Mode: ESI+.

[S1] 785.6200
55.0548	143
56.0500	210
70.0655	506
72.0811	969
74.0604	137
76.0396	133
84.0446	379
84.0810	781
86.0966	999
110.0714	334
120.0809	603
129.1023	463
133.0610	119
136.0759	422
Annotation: Small ions: 136.0759 C8H10NO+, 129.1023 C6H13N2O+, 120.0809 C8H10N+, 110.0714 C5H8N3+, 86.0966 C5H12N+, 84.0810 C5H10N+, 84.0446 C4H6NO+, 76.0396 C2H6NO2+, 74.0604 C3H8NO+, 72.0811 C4H10N+, 70.0655 C4H8N+, 56.0500 C3H6N+, 55.0548 C4H7+. tR 295 s.

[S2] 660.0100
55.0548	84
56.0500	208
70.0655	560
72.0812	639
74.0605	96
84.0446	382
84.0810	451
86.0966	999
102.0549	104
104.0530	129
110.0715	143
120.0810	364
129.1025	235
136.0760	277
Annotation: Small ions: 136.0760 C8H10NO+, 129.1025 C6H13N2O+, 120.0810 C8H10N+, 110.0715 C5H8N3+, 102.0549 C4H8NO2+, 86.0966 C5H12N+, 84.0810 C5H10N+, 84.0446 C4H6NO+, 74.0605 C3H8NO+, 72.0812 C4H10N+, 70.0655 C4H8N+, 56.0500 C3H6N+, 55.0548 C4H7+. tR 287 s.

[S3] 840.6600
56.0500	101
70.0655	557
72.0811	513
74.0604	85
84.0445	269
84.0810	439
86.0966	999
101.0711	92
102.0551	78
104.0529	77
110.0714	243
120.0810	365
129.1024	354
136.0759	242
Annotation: Small ions: 136.0759 C8H10NO+, 129.1024 C6H13N2O+, 120.0810 C8H10N+, 110.0714 C5H8N3+, 102.0551 C4H8NO2+, 101.0711 C4H9N2O+, 86.0966 C5H12N+, 84.0810 C5H10N+, 84.0445 C4H6NO+, 74.0604 C3H8NO+, 72.0811 C4H10N+, 70.0655 C4H8N+, 56.0500 C3H6N+. tR 282 s.

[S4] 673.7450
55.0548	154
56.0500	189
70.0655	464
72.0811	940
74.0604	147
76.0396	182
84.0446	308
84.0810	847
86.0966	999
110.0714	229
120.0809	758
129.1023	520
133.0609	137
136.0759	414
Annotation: Small ions: 136.0759 C8H10NO+, 129.1023 C6H13N2O+, 120.0809 C8H10N+, 110.0714 C5H8N3+, 86.0966 C5H12N+, 84.0810 C5H10N+, 84.0446 C4H6NO+, 76.0396 C2H6NO2+, 74.0604 C3H8NO+, 72.0811 C4H10N+, 70.0655 C4H8N+, 56.0500 C3H6N+, 55.0548 C4H7+. tR 278 s.

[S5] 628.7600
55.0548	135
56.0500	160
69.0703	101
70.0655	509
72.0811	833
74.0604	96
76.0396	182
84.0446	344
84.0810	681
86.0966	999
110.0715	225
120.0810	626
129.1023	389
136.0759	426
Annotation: Small ions: 136.0759 C8H10NO+, 129.1023 C6H13N2O+, 120.0810 C8H10N+, 110.0715 C5H8N3+, 86.0966 C5H12N+, 84.0810 C5H10N+, 84.0446 C4H6NO+, 76.0396 C2H6NO2+, 74.0604 C3H8NO+, 72.0811 C4H10N+, 70.0655 C4H8N+, 69.0703 C5H9+, 56.0500 C3H6N+, 55.0548 C4H7+. tR 276 s.

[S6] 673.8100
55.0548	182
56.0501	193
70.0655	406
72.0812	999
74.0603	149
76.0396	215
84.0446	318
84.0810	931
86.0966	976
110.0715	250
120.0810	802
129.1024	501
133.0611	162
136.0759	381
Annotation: Small ions: 136.0759 C8H10NO+, 129.1024 C6H13N2O+, 120.0810 C8H10N+, 110.0715 C5H8N3+, 86.0966 C5H12N+, 84.0810 C5H10N+, 84.0446 C4H6NO+, 76.0396 C2H6NO2+, 74.0603 C3H8NO+, 72.0812 C4H10N+, 70.0655 C4H8N+, 56.0501 C3H6N+, 55.0548 C4H7+. tR 289 s.

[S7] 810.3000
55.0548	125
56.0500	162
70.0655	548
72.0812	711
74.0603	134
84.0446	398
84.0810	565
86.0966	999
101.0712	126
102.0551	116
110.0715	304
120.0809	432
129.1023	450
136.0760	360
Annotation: Small ions: 136.0760 C8H10NO+, 129.1023 C6H13N2O+, 120.0809 C8H10N+, 110.0715 C5H8N3+, 102.0551 C4H8NO2+, 101.0712 C4H9N2O+, 86.0966 C5H12N+, 84.0810 C5H10N+, 84.0446 C4H6NO+, 74.0603 C3H8NO+, 72.0812 C4H10N+, 70.0655 C4H8N+, 56.0500 C3H6N+, 55.0548 C4H7+. tR 292 s.

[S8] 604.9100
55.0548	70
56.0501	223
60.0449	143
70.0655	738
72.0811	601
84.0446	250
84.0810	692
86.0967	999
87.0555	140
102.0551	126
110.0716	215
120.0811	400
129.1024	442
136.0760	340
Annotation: Small ions: 136.0760 C8H10NO+, 129.1024 C6H13N2O+, 120.0811 C8H10N+, 110.0716 C5H8N3+, 102.0551 C4H8NO2+, 87.0555 C3H7N2O+, 86.0967 C5H12N+, 84.0810 C5H10N+, 84.0446 C4H6NO+, 72.0811 C4H10N+, 70.0655 C4H8N+, 60.0449 C2H6NO+, 56.0501 C3H6N+, 55.0548 C4H7+. tR 289 s.

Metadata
Organism or sample type: Mus musculus
Mass spectrometer: Q Exactive
Study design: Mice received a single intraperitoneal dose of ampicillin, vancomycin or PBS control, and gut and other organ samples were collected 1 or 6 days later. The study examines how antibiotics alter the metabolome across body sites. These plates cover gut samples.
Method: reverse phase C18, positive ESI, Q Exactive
Extract: methanol-water (1:1)
Dataset: ABX 3D Mouse Plates 1-16
